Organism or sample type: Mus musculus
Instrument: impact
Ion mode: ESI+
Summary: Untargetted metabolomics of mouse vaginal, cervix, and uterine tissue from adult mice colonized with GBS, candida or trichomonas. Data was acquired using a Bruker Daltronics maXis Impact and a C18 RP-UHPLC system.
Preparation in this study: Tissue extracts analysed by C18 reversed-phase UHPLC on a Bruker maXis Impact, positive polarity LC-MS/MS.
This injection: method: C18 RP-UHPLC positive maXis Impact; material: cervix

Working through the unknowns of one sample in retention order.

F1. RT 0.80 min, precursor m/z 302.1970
S (over 40%): 102.0921 [C5H12NO+] / 123.1173 [C9H15+] | M (10 to 40%): 84.0811 [C5H10N+] / 302.1975 [precursor] | W (up to 10%): 81.0694 [C6H9+] / 95.0862 / 103.0945 / 121.1020 [C9H13+] / 128.1081 [C7H14NO+] / 184.1721 / 250.9290
ID: Tentatively CC1(C)CC(OC(=O)CCC(=O)O)CC(C)(C)N1CCO (C15H27NO5, [M+H]+).
Candidates for C15H27NO5 [M+H]+, with the chance of each: CC1(C)CC(OC(=O)CCC(=O)O)CC(C)(C)N1CCO 65%; CC1(C)CC(O)CC(C)(C)N1CCOC(=O)CCC(=O)O 5%; CCON1C(C)(C)CC(OC(=O)CCC(=O)O)CC1(C)C 4%; CC(O)N1C(C)(C)CC(OC(=O)CCC(=O)O)CC1(C)C 3%; none of these 23%

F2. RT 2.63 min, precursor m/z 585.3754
S (over 40%): 585.3748 [precursor] | M (10 to 40%): 102.0918 [C5H12NO+] / 202.1087 [C9H16NO4+] / 385.2682 | W (up to 10%): 123.1169 [C9H15+] / 128.1078 [C7H14NO+] / 184.1722 / 203.1125 / 284.1864 [C15H26NO4+] / 285.1913 / 302.2004 [C18H26N2O2+•] / 402.2145 [C19H32NO8+] / 467.3482 / 475.9963 / 485.3576 / 558.0165
ID: Ion C30H53N2O9+, likely [M+H]+ of C30H52N2O9; structure open.

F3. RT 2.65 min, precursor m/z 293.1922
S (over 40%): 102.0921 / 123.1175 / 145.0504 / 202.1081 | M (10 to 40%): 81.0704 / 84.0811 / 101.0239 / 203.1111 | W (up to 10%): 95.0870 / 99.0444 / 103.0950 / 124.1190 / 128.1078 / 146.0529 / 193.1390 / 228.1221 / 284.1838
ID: By mass alone: 128.1078 C7H14NO+, 123.1175 C9H15+, 84.0811 C5H10N+, 81.0704 C6H9+.

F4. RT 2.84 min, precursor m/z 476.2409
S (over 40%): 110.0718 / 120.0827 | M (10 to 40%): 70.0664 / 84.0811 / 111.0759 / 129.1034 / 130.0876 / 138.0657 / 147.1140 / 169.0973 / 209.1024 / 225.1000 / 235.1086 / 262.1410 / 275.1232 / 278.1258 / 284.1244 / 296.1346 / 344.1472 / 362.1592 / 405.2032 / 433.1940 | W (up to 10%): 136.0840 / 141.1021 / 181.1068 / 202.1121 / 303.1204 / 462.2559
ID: By mass alone: 129.1034 C6H13N2O+, 110.0718 C5H8N3+, 84.0811 C5H10N+.

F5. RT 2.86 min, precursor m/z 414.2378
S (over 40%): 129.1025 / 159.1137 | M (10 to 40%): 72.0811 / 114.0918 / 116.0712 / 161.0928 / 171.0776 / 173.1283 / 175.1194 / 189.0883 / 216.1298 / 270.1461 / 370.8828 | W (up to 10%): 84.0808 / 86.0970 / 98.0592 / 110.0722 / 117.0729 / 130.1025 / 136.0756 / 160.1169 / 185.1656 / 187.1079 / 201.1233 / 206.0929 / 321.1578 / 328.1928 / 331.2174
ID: By mass alone: 171.0776 C7H11N2O3+, 161.0928 C6H13N2O3+, 159.1137 C7H15N2O2+, 116.0712 C5H10NO2+, 114.0918 C6H12NO+, 86.0970 C5H12N+, 84.0808 C5H10N+, 72.0811 C4H10N+.

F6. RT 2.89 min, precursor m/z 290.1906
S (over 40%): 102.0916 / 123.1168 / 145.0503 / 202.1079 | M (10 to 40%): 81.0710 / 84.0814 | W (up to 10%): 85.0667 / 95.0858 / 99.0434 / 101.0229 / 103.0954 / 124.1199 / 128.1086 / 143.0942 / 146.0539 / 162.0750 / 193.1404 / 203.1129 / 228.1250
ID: By mass alone: 123.1168 C9H15+, 84.0814 C5H10N+, 81.0710 C6H9+.

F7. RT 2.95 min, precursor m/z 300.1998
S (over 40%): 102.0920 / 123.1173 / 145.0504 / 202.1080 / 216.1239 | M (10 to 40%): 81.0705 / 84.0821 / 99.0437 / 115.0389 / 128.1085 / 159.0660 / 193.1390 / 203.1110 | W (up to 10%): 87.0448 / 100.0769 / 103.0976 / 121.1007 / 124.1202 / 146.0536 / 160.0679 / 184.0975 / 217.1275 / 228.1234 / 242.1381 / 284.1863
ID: Probably not a sample metabolite as such: magnesium adduct ion, MgC12H31NO4Na+.

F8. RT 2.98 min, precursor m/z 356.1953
S (over 40%): 356.1948 [precursor] | M (10 to 40%): 271.1425 [C14H20N2NaO2+] | W (up to 10%): 159.1131 [C7H15N2O2+] / 164.1078 [C10H14NO+] / 202.1073 / 244.1192 [C12H17N2NaO2+•] / 272.1458 / 275.0833
ID: Ion C18H27N3NaO3+, likely [M+Na]+ of C18H27N3O3; structure open. Another ion of the same compound would help confirm this.

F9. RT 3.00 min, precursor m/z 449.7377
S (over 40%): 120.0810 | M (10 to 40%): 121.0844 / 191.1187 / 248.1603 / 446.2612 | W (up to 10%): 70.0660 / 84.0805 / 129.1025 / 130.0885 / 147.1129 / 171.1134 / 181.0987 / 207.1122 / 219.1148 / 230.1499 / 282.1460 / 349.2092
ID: By mass alone: 147.1129 C6H15N2O2+, 120.0810 C8H10N+.

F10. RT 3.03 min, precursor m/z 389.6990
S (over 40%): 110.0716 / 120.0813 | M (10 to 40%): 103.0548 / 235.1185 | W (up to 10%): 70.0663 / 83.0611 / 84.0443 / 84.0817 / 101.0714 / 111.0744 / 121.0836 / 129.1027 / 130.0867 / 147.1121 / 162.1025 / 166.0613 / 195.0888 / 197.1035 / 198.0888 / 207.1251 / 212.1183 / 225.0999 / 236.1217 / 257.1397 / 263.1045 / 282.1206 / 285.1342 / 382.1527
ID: By mass alone: 130.0867 C6H12NO2+, 129.1027 C6H13N2O+, 120.0813 C8H10N+, 110.0716 C5H8N3+, 103.0548 C8H7+, 84.0817 C5H10N+, 84.0443 C4H6NO+.

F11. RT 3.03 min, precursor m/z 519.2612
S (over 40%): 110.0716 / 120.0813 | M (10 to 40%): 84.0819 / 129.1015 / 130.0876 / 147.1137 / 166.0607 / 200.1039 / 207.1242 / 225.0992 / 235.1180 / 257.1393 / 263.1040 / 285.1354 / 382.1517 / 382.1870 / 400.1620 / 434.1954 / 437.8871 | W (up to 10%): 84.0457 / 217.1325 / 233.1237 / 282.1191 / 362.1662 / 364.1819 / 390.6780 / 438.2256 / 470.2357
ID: By mass alone: 147.1137 C6H15N2O2+, 130.0876 C6H12NO2+, 120.0813 C8H10N+, 110.0716 C5H8N3+.

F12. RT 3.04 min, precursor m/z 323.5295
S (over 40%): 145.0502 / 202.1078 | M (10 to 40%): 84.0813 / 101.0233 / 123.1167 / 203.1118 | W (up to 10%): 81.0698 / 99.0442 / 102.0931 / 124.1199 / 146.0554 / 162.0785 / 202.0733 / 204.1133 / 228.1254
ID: By mass alone: 123.1167 C9H15+, 101.0233 C4H5O3+, 84.0813 C5H10N+, 81.0698 C6H9+.

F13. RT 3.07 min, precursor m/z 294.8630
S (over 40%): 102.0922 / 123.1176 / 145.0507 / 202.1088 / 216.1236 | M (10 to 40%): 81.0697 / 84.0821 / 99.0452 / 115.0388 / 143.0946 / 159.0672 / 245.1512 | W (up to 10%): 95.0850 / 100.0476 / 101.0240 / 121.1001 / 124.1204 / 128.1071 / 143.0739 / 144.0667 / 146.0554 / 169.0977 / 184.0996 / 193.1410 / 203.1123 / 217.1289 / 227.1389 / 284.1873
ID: By mass alone: 81.0697 C6H9+.

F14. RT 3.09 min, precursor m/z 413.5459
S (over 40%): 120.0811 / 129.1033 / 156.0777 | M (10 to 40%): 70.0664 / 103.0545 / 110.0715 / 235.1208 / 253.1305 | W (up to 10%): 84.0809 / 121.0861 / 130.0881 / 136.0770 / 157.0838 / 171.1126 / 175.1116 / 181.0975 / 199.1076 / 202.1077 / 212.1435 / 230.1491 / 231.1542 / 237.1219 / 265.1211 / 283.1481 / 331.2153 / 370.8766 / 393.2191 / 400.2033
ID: Likely inorganic or metal-containing ion. This scan alone may not settle the call.

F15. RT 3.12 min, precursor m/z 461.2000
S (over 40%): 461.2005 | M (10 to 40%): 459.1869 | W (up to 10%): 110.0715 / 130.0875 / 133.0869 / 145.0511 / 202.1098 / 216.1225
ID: Tentative formulas, best first: C17H29N6O9+ (score 0.21, explains 100%). By mass alone: 133.0869 C6H13O3+, 130.0875 C6H12NO2+, 110.0715 C5H8N3+.

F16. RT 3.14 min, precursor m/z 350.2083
S (over 40%): 123.1179 [C9H15+] / 143.0953 / 145.0506 [C6H9O4+] / 202.1081 [C9H16NO4+] / 216.1228 | M (10 to 40%): 84.0816 [C5H10N+] / 99.0446 [C5H7O2+] / 102.0924 [C5H12NO+] / 159.0663 [C7H11O4+] / 250.1541 | W (up to 10%): 81.0695 [C6H9+] / 101.0237 [C4H5O3+] / 115.0384 / 120.0799 / 124.1228 / 126.0541 / 144.0647 / 156.1021 [C8H14NO2+] / 162.0731 / 184.1333 [C10H18NO2+] / 203.1112 / 217.1248 / 228.1231 [C11H18NO4+] / 242.1389 [C12H20NO4+] / 243.1481 / 245.1505 [C11H21N2O4+] / 306.9060 / 324.2168
ID: Ion C18H28N3O4+, likely [M+H]+ of C18H27N3O4; structure open. This scan alone may not settle the call.
Candidates for C18H27N3O4 [M+H]+, with the chance of each: Leu-Ala-Phe, CC(C)CC(N)C(=O)NC(C)C(=O)NC(Cc1ccccc1)C(=O)O 6%; Phe-Ala-Ile, CCC(C)C(NC(=O)C(C)NC(=O)C(N)Cc1ccccc1)C(=O)O 6%; Phe-Ile-Ala, CCC(C)C(NC(=O)C(N)Cc1ccccc1)C(=O)NC(C)C(=O)O 4%; Ala-Phe-Leu, CC(C)CC(NC(=O)C(Cc1ccccc1)NC(=O)C(C)N)C(=O)O 4%; Phe-Leu-Ala, CC(C)CC(NC(=O)C(N)Cc1ccccc1)C(=O)NC(C)C(=O)O 4%; none of these 76%

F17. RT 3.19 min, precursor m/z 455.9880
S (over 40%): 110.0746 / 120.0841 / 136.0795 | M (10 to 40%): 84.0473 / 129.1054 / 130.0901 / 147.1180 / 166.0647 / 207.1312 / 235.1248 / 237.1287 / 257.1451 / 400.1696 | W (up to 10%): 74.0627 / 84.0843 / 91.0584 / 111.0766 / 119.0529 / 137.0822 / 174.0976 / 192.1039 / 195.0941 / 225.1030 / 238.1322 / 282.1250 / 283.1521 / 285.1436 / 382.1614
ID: By mass alone: 147.1180 C11H15+.

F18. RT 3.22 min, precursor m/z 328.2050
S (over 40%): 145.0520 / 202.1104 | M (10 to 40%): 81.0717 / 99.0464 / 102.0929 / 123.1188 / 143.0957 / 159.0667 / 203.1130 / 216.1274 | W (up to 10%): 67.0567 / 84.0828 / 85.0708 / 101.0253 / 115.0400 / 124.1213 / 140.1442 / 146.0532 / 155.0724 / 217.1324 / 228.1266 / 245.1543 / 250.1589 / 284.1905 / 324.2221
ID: By mass alone: 140.1442 C9H18N+, 115.0400 C5H7O3+.

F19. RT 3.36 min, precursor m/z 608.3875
S (over 40%): 89.0605 [C4H9O2+] / 133.0865 [C6H13O3+] / 177.1105 | M (10 to 40%): 70.0680 / 84.0820 / 86.0951 / 87.0453 [C4H7O2+] / 110.0724 / 129.1031 / 136.0785 / 221.1356 / 226.1216 [C12H18O4+•] / 591.3546 | W (up to 10%): 592.3578
ID: Tentatively HO-PEG13-OH, OCCOCCOCCOCCOCCOCCOCCOCCOCCOCCOCCOCCOCCO (C26H54O14, [M+NH4]+). Class: Organooxygen compounds. This scan alone may not settle the call.
Candidates for C26H54O14 [M+NH4]+, with the chance of each: HO-PEG13-OH, OCCOCCOCCOCCOCCOCCOCCOCCOCCOCCOCCOCCOCCO 66%; none of these 34%
